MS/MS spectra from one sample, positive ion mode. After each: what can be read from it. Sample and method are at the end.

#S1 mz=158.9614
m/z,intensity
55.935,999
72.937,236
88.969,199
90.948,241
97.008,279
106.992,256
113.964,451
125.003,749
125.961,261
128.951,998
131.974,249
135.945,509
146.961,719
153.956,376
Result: Reads as inorganic or metal-containing ion. Estimated probability 0.80. tR 1.7 min.

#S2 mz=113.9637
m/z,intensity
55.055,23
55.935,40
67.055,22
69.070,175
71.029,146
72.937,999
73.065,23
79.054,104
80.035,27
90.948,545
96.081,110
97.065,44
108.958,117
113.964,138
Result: Reads as iron adduct ion (FeC2H4NO+). Estimated probability 0.97. tR 1.4 min.

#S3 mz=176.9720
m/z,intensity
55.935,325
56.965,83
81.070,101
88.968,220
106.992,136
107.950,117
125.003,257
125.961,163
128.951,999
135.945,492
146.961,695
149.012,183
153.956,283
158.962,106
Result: Reads as inorganic or metal-containing ion. Estimated probability 0.80. tR 1.5 min.

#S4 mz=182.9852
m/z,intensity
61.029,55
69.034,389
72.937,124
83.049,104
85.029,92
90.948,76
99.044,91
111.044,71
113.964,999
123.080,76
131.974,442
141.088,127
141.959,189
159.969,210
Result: Reads as iron adduct ion (FeC5H7N2O2+). A better scan would help confirm this. Estimated probability 0.92. tR 1.6 min.

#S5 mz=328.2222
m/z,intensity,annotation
70.065,172,C4H8N+
72.081,299,C4H10N+
73.029,95,C3H5O2+
86.097,672,C5H12N+
87.044,38,
89.060,280,
103.039,42,C4H7O3+
116.071,999,C5H10NO2+
133.086,158,
185.165,572,C10H21N2O+
186.169,38,
210.064,37,
213.160,173,C11H21N2O2+
283.176,106,
Result: Tentatively Leu-Val-Pro, CC(C)CC(N)C(=O)NC(C(=O)N1CCCC1C(=O)O)C(C)C or a related isomer (C16H29N3O4, [M+H]+). Class: Carboxylic acids and derivatives. Estimated probability 0.52. tR 1.6 min.
Ranked candidates for C16H29N3O4 [M+H]+: Ile-Val-Pro, CCC(C)C(N)C(=O)NC(C(=O)N1CCCC1C(=O)O)C(C)C: 10%; Val-Ile-Pro, CCC(C)C(NC(=O)C(N)C(C)C)C(=O)N1CCCC1C(=O)O: 8%; Leu-Val-Pro, CC(C)CC(N)C(=O)NC(C(=O)N1CCCC1C(=O)O)C(C)C: 6%; Val-Leu-Pro, CC(C)CC(NC(=O)C(N)C(C)C)C(=O)N1CCCC1C(=O)O: 4%; something else: 72%

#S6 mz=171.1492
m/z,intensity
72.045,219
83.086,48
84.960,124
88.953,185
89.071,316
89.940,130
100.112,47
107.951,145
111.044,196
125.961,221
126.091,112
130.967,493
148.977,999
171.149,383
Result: Ion formula probably C9H19N2O+. Some main peaks are unassigned, so the spectrum may be mixed. tR 1.3 min.

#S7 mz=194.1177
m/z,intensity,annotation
58.066,182,C3H8N+
59.050,90,C3H7O+
89.060,55,
93.070,14,
107.049,26,C7H7O+ loss of C4H9NO
135.044,523,C8H7O2+ loss of C3H9N
135.080,55,C9H11O+ loss of C2H5NO
136.048,20,
141.970,27,
142.978,23,
149.096,16,
170.973,51,
180.065,14,
194.118,999,C11H16NO2+ precursor
Result: C11H16NO2+; most likely C11H16NO2 as [M]+. No structure assigned. Estimated probability 0.83. tR 1.7 min.
Ranked candidates for C11H16NO2 [M]+: (4-carboxyphenyl)methyl-trimethylazanium, C[N+](C)(C)Cc1ccc(C(=O)O)cc1: 57%; (3-carboxyphenyl)methyl-trimethylazanium, C[N+](C)(C)Cc1cccc(C(=O)O)c1: 6%; something else: 37%

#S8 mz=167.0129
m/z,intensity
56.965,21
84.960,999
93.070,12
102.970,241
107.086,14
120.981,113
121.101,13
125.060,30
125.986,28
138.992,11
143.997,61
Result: Reads as inorganic or metal-containing ion. Estimated probability 0.80. tR 2.2 min.

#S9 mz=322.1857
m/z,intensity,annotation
69.034,999,C4H5O+
83.049,200,C5H7O+
85.029,205,C4H5O2+
87.044,624,C4H7O2+
97.065,225,C6H9O+
99.044,251,C5H7O2+
105.055,244,C4H9O3+
121.065,247,C8H9O+
123.080,242,C8H11O+
123.117,254,C9H15+
135.080,198,C9H11O+
161.096,203,C11H13O+
173.081,197,C8H13O4+
305.137,199,
Result: Ion formula probably C14H28NO7+. A better scan would help confirm this. Estimated probability 0.80. tR 2.2 min.

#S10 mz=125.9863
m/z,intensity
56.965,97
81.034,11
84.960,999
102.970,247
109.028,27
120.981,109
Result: Reads as calcium adduct ion (CaC3H4NO2+). Estimated probability 0.65. tR 1.5 min.

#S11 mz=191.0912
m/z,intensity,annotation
56.965,38,
69.034,140,C4H5O+
85.029,17,
87.044,999,C4H7O2+
95.086,19,
105.055,140,C4H9O3+ loss of C4H6O2
105.070,18,
116.966,115,
131.086,18,
133.065,23,
139.982,202,
149.941,23,
167.977,295,
173.108,46,
Result: C8H15O5+; most likely C8H14O5 as [M+H]+. No structure assigned. Estimated probability 0.88. tR 1.5 min.
Ranked candidates for C8H14O5 [M+H]+: CC(O)CC(=O)OC(C)CC(=O)O: 19%; something else: 81%

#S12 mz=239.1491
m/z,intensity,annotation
73.029,35,
84.960,127,
89.060,999,C4H9O2+ from *CCOCCO
117.055,124,C5H9O3+
133.086,354,C6H13O3+ from *CCOCCOCCO
144.920,30,
195.123,163,C8H19O5+ loss of C2H4O
202.254,30,
230.034,58,
234.962,29,
Result: Likely pentaethylene glycol, OCCOCCOCCOCCOCCO (C10H22O6, [M+H]+). Estimated probability 0.84. tR 1.3 min.
Ranked candidates for C10H22O6 [M+H]+: pentaethylene glycol, OCCOCCOCCOCCOCCO: 84%; something else: 16%

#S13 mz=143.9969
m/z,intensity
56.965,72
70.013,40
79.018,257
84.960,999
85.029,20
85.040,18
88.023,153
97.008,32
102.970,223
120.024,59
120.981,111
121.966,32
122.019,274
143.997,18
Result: Reads as inorganic or metal-containing ion. A better scan would help confirm this. Estimated probability 0.78. tR 1.7 min.

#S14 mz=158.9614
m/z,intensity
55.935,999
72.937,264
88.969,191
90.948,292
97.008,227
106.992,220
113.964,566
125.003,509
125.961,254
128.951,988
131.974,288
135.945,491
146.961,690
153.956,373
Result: Reads as inorganic or metal-containing ion. Estimated probability 0.80. tR 1.3 min.

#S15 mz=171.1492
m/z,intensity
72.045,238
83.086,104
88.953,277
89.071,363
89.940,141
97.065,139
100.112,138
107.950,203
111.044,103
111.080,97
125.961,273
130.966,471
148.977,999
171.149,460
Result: Ion formula probably C9H19N2O+. Some main peaks are unassigned, so the spectrum may be mixed. tR 1.8 min.

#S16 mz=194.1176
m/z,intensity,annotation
58.066,150,C3H8N+
59.050,7,
89.060,48,
107.049,20,C7H7O+ loss of C4H9NO
121.065,12,
135.044,496,C8H7O2+ loss of C3H9N
136.047,10,
138.055,7,
141.971,33,
142.979,23,
154.050,12,
167.082,24,
170.973,55,
194.118,999,C11H16NO2+ precursor
Result: C11H16NO2+; most likely C11H16NO2 as [M]+. No structure assigned. Estimated probability 0.86. tR 1.5 min.
Ranked candidates for C11H16NO2 [M]+: (4-carboxyphenyl)methyl-trimethylazanium, C[N+](C)(C)Cc1ccc(C(=O)O)cc1: 57%; (3-carboxyphenyl)methyl-trimethylazanium, C[N+](C)(C)Cc1cccc(C(=O)O)c1: 6%; something else: 37%

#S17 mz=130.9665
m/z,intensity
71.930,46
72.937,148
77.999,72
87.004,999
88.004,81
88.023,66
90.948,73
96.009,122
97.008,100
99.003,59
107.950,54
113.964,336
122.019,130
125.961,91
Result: Reads as iron adduct ion (FeC2H5NO2+). Estimated probability 0.97. tR 1.7 min.

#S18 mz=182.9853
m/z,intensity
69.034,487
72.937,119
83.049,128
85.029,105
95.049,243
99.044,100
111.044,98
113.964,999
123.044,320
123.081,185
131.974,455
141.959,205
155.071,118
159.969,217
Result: Reads as iron adduct ion (FeC5H7N2O2+). Estimated probability 0.88. tR 2.0 min.

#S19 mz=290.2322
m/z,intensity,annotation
84.960,120,
95.049,116,C6H7O+
99.044,383,C5H7O2+
123.080,155,C8H11O+
125.097,367,C8H13O+
127.076,400,C7H11O2+
151.112,124,C10H15O+
153.092,291,C9H13O2+
161.012,121,
195.101,127,
209.154,999,C13H21O2+ loss of C2H11NO2
237.113,376,
255.122,144,
273.065,141,
Result: Ion formula probably C15H32NO4+. Estimated probability 0.74. tR 2.0 min.

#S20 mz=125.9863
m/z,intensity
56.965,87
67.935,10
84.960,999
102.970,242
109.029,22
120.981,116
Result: Reads as calcium adduct ion (CaC3H4NO2+). Estimated probability 0.65. tR 1.8 min.

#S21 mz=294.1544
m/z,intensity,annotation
69.034,999,C4H5O+
87.044,879,C4H7O2+
95.049,158,C6H7O+
99.044,199,C5H7O2+
101.060,230,C5H9O2+
105.055,323,C4H9O3+
109.065,162,C7H9O+
119.086,78,C9H11+
133.065,558,C9H9O+
151.075,152,C9H11O2+
155.070,203,C8H11O3+
173.081,363,C8H13O4+
191.091,216,C8H15O5+
232.170,148,
Result: Tentatively 3R-[3R-(3R-Hydroxybutyryloxy)-butyryloxy)buteric acid, CC(O)CC(=O)OC(C)CC(=O)OC(C)CC(=O)O or a related isomer (C12H20O7, [M+NH4]+). Estimated probability 0.51. tR 2.3 min.
Ranked candidates for C12H20O7 [M+NH4]+: 3R-[3R-(3R-Hydroxybutyryloxy)-butyryloxy)buteric acid, CC(O)CC(=O)OC(C)CC(=O)OC(C)CC(=O)O: 38%; 2-[3-(4-hydroxybutanoyloxy)butanoyloxy]butanoic acid, CCC(OC(=O)CC(C)OC(=O)CCCO)C(=O)O: 6%; something else: 56%

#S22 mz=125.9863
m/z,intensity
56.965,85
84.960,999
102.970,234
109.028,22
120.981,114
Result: Reads as calcium adduct ion (CaC3H4NO2+). Estimated probability 0.65. tR 1.6 min.

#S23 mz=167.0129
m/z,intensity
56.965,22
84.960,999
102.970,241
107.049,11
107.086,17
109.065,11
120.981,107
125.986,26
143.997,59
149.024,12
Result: Reads as inorganic or metal-containing ion. Estimated probability 0.80. tR 1.5 min.

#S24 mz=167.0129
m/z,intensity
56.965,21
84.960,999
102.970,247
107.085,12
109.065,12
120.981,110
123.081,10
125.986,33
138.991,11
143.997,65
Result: Reads as inorganic or metal-containing ion. Estimated probability 0.80. tR 1.8 min.

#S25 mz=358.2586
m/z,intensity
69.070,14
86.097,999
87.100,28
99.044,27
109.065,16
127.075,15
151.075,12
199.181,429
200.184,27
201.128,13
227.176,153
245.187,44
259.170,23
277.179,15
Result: Ion formula probably C19H36NO5+. This spectrum alone may not be enough to confirm it. Estimated probability 0.63. tR 2.2 min.

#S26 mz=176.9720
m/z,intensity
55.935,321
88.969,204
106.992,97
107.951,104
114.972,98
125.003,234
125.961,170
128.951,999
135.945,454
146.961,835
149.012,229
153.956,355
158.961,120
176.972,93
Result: Reads as inorganic or metal-containing ion. Estimated probability 0.80. tR 1.3 min.

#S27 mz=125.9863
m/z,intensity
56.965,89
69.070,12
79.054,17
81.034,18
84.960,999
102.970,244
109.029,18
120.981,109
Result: Reads as calcium adduct ion (CaC3H4NO2+). Estimated probability 0.65. tR 2.2 min.

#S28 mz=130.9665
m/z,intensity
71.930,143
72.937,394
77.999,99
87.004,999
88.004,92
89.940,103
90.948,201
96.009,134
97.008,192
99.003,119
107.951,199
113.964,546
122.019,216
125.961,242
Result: Reads as iron adduct ion (FeC2H5NO2+). Estimated probability 0.97. tR 1.3 min.

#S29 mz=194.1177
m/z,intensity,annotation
58.066,175,C3H8N+
59.073,6,
89.060,51,
107.049,27,C7H7O+ loss of C4H9NO
135.044,554,C8H7O2+ loss of C3H9N
136.048,23,
141.970,34,
142.978,30,
170.973,65,
194.118,999,C11H16NO2+ precursor
Result: C11H16NO2+; most likely C11H16NO2 as [M]+. No structure assigned. Estimated probability 0.86. tR 1.3 min.
Ranked candidates for C11H16NO2 [M]+: (4-carboxyphenyl)methyl-trimethylazanium, C[N+](C)(C)Cc1ccc(C(=O)O)cc1: 57%; (3-carboxyphenyl)methyl-trimethylazanium, C[N+](C)(C)Cc1cccc(C(=O)O)c1: 6%; something else: 37%

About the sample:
Source given for the study: environmental samples
Instrument: Q Exactive
Preparation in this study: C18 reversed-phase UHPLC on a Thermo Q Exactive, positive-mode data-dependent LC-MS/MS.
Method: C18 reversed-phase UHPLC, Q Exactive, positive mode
Dataset: EMP 500 Metabolomics
